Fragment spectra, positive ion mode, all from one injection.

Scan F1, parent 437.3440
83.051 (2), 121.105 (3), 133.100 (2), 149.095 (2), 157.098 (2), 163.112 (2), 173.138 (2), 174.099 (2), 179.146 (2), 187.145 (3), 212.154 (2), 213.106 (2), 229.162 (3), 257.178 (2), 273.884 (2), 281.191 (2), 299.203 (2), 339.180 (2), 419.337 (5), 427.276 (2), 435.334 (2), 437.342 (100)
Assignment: Ion formula probably C30H45O2+. This scan alone may not settle the call. RT = 8.0 min

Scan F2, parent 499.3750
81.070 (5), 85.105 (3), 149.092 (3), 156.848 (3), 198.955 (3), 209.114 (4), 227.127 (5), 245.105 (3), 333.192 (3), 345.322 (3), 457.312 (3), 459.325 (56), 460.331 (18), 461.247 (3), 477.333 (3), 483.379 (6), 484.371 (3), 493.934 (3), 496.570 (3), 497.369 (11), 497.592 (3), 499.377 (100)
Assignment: Ion formula probably C30H52NaO4+. This scan alone may not settle the call. RT = 8.0 min

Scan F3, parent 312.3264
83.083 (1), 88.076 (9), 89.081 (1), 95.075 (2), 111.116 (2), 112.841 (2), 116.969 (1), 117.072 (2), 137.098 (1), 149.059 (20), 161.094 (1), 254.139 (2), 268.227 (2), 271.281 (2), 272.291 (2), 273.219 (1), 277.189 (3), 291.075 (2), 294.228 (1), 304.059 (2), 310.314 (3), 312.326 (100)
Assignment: Ion formula C20H42NO+; adduct and structure open. This scan alone may not settle the call. RT = 8.0 min

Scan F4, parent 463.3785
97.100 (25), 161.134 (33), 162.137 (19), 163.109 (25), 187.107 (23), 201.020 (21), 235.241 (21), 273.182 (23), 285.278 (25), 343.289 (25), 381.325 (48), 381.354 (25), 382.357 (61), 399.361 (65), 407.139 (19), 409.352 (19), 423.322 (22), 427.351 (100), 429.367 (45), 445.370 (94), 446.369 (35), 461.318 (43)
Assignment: Ion formula probably C29H51O4+. RT = 8.0 min

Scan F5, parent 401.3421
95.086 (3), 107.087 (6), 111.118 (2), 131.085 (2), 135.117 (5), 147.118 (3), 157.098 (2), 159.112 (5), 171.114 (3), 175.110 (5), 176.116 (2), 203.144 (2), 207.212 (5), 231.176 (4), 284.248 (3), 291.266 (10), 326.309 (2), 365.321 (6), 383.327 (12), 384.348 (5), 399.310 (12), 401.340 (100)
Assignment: Ion formula C27H45O2+; adduct and structure open. RT = 8.0 min

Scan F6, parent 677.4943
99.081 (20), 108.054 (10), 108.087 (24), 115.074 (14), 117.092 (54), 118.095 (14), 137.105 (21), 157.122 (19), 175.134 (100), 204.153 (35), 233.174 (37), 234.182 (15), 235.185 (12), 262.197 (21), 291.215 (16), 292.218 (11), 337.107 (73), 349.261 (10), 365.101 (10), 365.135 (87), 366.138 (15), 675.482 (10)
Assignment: Ion formula probably C40H69O8+. This scan alone may not settle the call. RT = 8.0 min

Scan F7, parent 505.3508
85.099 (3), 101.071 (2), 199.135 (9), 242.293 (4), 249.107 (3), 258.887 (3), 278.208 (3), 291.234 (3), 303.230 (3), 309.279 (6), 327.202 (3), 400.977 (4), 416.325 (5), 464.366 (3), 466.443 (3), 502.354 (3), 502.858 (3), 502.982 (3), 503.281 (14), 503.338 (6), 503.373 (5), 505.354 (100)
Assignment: Low-mass fragments fit 101.071 C4H9N2O+. RT = 8.0 min

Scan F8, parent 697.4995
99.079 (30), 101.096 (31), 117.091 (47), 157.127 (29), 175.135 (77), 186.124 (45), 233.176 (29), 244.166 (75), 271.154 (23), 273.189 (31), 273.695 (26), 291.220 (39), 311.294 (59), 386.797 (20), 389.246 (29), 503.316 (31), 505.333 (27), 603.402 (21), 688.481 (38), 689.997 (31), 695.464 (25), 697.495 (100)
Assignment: Low-mass fragments fit 117.091 C6H13O2+. RT = 8.0 min

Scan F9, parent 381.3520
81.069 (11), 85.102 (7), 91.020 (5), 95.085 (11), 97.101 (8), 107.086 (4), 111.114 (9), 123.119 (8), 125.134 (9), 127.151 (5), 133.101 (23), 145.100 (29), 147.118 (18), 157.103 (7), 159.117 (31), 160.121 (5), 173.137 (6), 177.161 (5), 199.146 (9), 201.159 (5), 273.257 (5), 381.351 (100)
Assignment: Ion formula probably C28H45+. This scan alone may not settle the call. RT = 8.1 min

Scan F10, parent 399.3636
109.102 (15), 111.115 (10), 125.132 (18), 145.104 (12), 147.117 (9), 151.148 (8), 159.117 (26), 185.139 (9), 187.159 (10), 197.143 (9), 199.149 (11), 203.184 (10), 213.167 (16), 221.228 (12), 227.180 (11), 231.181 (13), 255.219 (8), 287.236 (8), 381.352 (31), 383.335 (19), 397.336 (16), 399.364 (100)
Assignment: Precursor loses H2O to 381.352. Low-mass fragments fit 159.117 C12H15+, 151.148 C11H19+, 147.117 C11H15+, 125.132 C9H17+, 109.102 C8H13+. RT = 8.1 min

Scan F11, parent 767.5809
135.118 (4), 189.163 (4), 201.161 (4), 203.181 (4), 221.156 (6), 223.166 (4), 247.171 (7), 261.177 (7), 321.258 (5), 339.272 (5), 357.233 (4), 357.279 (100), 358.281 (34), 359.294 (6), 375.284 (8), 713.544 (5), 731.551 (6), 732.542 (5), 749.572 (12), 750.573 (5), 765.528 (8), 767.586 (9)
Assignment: [M+H]+ of C48H78O7; a weak lead is CC(CCC(=O)OC(=O)CCC(C)C1CCC2C3C(O)CC4CC(O)CCC4(C)C3CCC12C)C1CCC2C3C(O)CC4CC(O)CCC4(C)C3CCC12C or something close to it. Class: Steroids and steroid derivatives. This scan alone may not settle the call. RT = 8.1 min.
Fragment ions: m/z 189.163 C14H21+ | m/z 321.258 C24H33+ | m/z 357.279 C24H37O2+ | m/z 359.294 C24H39O2+ | m/z 749.572 C48H77O6+ | m/z 767.586 precursor

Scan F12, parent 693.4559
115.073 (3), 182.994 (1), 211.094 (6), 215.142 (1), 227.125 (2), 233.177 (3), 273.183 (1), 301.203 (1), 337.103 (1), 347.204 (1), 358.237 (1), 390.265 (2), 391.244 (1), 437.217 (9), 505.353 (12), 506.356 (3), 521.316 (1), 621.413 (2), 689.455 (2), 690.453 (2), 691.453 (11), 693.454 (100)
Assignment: Ion formula C37H66NaO10+; adduct and structure open. This scan alone may not settle the call. RT = 8.1 min

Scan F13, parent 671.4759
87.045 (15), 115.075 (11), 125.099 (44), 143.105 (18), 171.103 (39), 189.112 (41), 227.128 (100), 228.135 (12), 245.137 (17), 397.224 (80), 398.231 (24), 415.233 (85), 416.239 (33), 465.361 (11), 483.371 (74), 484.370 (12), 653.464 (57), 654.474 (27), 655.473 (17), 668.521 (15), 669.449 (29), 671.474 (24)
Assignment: Ion formula probably C37H67O10+. This scan alone may not settle the call. RT = 8.1 min

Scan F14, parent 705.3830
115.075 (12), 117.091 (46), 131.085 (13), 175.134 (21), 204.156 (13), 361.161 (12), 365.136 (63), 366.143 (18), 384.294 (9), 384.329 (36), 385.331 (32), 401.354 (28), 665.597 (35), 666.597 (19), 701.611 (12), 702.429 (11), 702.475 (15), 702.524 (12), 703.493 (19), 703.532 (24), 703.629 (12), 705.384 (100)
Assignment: Ion formula probably C36H58NaO12+. This scan alone may not settle the call. RT = 8.1 min

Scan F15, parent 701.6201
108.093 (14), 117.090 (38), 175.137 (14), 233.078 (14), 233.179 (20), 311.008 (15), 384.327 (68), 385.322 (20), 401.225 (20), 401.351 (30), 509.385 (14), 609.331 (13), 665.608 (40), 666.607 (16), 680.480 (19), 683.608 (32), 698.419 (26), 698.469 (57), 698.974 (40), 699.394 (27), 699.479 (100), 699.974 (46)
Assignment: Ion formula probably C44H81N2O4+. Much of the strong signal is not assigned to this ion. RT = 8.2 min

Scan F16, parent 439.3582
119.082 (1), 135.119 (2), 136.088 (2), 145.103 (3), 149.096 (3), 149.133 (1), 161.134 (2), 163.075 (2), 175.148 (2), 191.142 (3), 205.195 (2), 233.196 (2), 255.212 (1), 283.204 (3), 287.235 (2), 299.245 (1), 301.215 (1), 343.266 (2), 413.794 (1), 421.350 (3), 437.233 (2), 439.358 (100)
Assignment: Ion formula probably C30H47O2+. RT = 8.2 min

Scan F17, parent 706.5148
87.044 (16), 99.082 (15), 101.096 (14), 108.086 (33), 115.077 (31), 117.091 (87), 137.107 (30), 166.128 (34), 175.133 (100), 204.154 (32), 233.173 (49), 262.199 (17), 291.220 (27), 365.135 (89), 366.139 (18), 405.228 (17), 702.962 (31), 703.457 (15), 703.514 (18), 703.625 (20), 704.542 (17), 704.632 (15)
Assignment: Low-mass fragments fit 137.107 C8H13N2+, 117.091 C6H13O2+, 101.096 C6H13O+, 87.044 C4H7O2+. RT = 8.2 min

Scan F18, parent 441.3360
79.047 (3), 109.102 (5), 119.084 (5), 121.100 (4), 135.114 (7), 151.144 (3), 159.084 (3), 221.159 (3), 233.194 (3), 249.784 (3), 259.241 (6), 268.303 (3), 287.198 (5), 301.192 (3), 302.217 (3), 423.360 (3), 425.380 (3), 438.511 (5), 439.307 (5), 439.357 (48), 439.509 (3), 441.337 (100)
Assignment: Ion formula probably C29H45O3+. This scan alone may not settle the call. RT = 8.2 min

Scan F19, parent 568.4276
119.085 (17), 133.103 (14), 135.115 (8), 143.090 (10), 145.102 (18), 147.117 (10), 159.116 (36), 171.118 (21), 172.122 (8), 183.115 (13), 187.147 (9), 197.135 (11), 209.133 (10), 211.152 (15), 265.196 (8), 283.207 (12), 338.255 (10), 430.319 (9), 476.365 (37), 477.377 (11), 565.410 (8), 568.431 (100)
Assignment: Low-mass fragments fit 159.116 C12H15+, 147.117 C11H15+, 119.085 C9H11+. RT = 8.2 min

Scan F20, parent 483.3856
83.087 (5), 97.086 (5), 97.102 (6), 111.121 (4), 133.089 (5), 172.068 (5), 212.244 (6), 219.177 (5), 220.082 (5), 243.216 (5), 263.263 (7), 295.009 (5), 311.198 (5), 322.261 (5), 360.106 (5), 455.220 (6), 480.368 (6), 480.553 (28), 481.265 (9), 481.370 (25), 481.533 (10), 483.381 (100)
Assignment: Ion formula probably C32H51O3+. This scan alone may not settle the call. RT = 8.3 min

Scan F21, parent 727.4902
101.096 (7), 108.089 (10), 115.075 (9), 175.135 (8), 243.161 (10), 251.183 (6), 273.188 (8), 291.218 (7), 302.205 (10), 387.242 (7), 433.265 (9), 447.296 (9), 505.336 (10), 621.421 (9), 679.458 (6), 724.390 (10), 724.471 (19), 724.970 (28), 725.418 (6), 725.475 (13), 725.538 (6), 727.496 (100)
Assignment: Low-mass fragments fit 101.096 C6H13O+. RT = 8.3 min

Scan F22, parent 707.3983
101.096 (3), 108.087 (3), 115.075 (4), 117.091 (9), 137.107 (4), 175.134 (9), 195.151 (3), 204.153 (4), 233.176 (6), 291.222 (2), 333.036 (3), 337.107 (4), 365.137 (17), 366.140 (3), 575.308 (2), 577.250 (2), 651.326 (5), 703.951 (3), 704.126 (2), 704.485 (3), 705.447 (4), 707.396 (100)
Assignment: Low-mass fragments fit 137.107 C8H13N2+, 117.091 C6H13O2+, 115.075 C6H11O2+. RT = 8.3 min

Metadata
Source: Homo sapiens
Instrument: maXis
Material: feces
Project: Danone fermentation study
